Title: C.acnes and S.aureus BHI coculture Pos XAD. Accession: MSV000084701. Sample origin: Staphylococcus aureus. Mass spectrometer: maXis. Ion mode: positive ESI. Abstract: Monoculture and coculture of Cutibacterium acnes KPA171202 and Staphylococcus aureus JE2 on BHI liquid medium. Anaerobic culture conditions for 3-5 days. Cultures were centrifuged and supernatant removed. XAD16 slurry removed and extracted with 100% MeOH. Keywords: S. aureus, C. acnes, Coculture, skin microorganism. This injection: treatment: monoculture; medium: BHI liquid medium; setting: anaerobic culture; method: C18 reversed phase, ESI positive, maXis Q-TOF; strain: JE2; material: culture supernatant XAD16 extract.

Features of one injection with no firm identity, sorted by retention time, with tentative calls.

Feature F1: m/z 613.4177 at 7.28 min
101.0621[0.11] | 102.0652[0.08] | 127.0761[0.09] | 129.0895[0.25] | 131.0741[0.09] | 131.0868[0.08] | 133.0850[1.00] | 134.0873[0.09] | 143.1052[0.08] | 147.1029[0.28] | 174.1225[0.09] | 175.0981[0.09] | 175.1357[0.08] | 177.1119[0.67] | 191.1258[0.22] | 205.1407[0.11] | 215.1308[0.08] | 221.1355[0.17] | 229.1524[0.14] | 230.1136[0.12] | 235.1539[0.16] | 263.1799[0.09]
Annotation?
Small ions: 174.1225 C7H16N3O2+, 102.0652 C3H8N3O+.

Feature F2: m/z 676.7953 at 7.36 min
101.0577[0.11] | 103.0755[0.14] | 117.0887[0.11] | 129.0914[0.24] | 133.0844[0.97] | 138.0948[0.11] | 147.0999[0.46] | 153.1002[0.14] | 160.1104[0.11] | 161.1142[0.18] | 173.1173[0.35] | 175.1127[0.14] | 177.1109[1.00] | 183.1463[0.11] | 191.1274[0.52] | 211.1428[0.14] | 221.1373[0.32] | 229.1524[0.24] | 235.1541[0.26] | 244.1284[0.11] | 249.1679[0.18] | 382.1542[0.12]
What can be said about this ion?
Small ions: 173.1173 C9H17O3+, 129.0914 C7H13O2+, 103.0755 C5H11O2+.

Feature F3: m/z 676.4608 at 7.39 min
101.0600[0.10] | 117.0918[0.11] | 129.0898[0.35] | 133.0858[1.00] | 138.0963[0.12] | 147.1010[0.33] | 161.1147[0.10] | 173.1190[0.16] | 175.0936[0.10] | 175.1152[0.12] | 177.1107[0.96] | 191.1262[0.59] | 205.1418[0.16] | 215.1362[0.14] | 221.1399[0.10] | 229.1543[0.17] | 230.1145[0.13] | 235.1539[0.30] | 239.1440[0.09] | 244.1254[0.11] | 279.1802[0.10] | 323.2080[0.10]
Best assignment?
Small ions: 133.0858 C6H13O3+, 101.0600 C5H9O2+.
